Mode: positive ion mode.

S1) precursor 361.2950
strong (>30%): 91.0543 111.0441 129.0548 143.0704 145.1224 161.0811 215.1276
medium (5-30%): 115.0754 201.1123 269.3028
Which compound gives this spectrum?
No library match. Formula candidates: C20H41O5+ 0.58. Top candidate: [M+H]+ of C20H40O5. Assuming C20H41O5+: peaks explained: 161.0811 C7H13O4+, 145.1224 C8H17O2+, 143.0704 C7H11O3+, 115.0754 C6H11O2+, 111.0441 C6H7O2+, 91.0543 C7H7+. It comes off at 10.4 min.

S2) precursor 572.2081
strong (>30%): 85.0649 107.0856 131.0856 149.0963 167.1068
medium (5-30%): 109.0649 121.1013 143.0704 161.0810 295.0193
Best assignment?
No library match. Formula candidates: C20H40NNaO14P+ 0.19; C24H34N3O13+ 0.09. Small ions: 167.1068 C10H15O2+, 161.0810 C7H13O4+, 149.0963 C10H13O+, 143.0704 C7H11O3+, 131.0856 C10H11+, 121.1013 C9H13+, 109.0649 C7H9O+, 107.0856 C8H11+, 85.0649 C5H9O+. It comes off at 10.4 min.

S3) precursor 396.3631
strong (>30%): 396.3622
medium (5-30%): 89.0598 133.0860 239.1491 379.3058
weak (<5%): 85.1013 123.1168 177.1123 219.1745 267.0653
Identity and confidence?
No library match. Formula: undetermined. Small ions: 133.0860 C6H13O3+, 123.1168 C9H15+, 89.0598 C4H9O2+, 85.1013 C6H13+. Often a marker: 133.0860 (polyethylene glycol unit), 89.0598 (polyethylene glycol unit); isomers are possible. It comes off at 10.4 min.

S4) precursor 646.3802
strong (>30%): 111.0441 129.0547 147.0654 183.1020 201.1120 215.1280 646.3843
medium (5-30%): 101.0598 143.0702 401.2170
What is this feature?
C32H56NO12+; most likely C32H52O12 as [M+NH4]+. No structure assigned. Confidence 0.83. It comes off at 10.5 min.
Assigned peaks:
- 101.0598 C5H9O2+
- 111.0441 C6H7O2+
- 143.0702 C7H11O3+
- 147.0654 C6H11O4+
- 183.1020 C10H15O3+
- 201.1120 C10H17O4+
- 215.1280 C11H19O4+
- 401.2170 C20H33O8+
- 646.3843 C32H56NO12+ precursor

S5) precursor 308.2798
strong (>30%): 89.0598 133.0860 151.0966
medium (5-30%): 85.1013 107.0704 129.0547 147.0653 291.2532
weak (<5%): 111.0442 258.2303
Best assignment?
[M+NH4]+ of C16H34O4; a weak lead is 2-[2-(2-decoxyethoxy)ethoxy]ethanol, CCCCCCCCCCOCCOCCOCCO or something close to it. Class: Organooxygen compounds. Confidence 0.56. It comes off at 10.5 min.
Assigned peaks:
- 85.1013 C6H13+
- 107.0704 C4H11O3+
- 151.0966 C6H15O4+
- 291.2532 C16H35O4+
Structure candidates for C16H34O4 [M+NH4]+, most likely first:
- 2-[2-(2-decoxyethoxy)ethoxy]ethanol, CCCCCCCCCCOCCOCCOCCO: 0.56
- 2-[2-[2-(8-methylnonoxy)ethoxy]ethoxy]ethanol, CC(C)CCCCCCCOCCOCCOCCO: 0.11
- none of these: 0.33

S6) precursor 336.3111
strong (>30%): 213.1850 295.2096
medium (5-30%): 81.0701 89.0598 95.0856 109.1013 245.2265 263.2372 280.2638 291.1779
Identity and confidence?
Composition C18H42NO4+; not identified further. A better scan would help confirm this. It comes off at 10.5 min.

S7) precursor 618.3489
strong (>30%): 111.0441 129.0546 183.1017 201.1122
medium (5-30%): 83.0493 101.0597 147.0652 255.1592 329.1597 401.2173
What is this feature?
[M+NH4]+ of C30H48O12, probably (AA-BD)3 cyclic, O=C1CCCCC(=O)OCCCCOC(=O)CCCCC(=O)OCCCCOC(=O)CCCCC(=O)OCCCCO1. Class: Carboxylic acids and derivatives. Confidence 0.81. It comes off at 10.5 min.
Assigned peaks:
- 83.0493 C5H7O+
- 101.0597 C5H9O2+
- 111.0441 C6H7O2+
- 147.0652 C6H11O4+
- 183.1017 C10H15O3+
- 201.1122 C10H17O4+
- 255.1592 C14H23O4+
- 329.1597 C16H25O7+
- 401.2173 C20H33O8+
Structure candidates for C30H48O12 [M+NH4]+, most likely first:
- (AA-BD)3 cyclic, O=C1CCCCC(=O)OCCCCOC(=O)CCCCC(=O)OCCCCOC(=O)CCCCC(=O)OCCCCO1: 0.81
- none of these: 0.19

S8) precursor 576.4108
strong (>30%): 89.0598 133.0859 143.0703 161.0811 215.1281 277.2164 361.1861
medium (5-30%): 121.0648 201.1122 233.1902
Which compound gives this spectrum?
[M+NH4]+ of C30H54O9; a weak lead is CCCCCCCCc1ccc(OCCOCCOCCOCCOCCOCCOCCOCCO)cc1 or something close to it. Confidence 0.51. It comes off at 10.5 min.
Assigned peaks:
- 89.0598 C4H9O2+
- 121.0648 C8H9O+
- 133.0859 C6H13O3+
- 143.0703 C7H11O3+
- 161.0811 C7H13O4+
- 201.1122 C10H17O4+
- 215.1281 C11H19O4+
- 233.1902 C16H25O+
- 277.2164 C18H29O2+
- 361.1861 C17H29O8+
Structure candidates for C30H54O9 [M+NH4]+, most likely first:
- Anapoe-X-114, CC(C)(C)CC(C)(C)c1ccc(OCCOCCOCCOCCOCCOCCOCCOCCO)cc1: 0.30
- CCCCCCCCc1ccc(OCCOCCOCCOCCOCCOCCOCCOCCO)cc1: 0.28
- CCCCCCCCc1ccccc1OCCOCCOCCOCCOCCOCCOCCOCCO: 0.03
- none of these: 0.39

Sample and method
Source given for the study: environmental samples
Instrument: Q Exactive
Study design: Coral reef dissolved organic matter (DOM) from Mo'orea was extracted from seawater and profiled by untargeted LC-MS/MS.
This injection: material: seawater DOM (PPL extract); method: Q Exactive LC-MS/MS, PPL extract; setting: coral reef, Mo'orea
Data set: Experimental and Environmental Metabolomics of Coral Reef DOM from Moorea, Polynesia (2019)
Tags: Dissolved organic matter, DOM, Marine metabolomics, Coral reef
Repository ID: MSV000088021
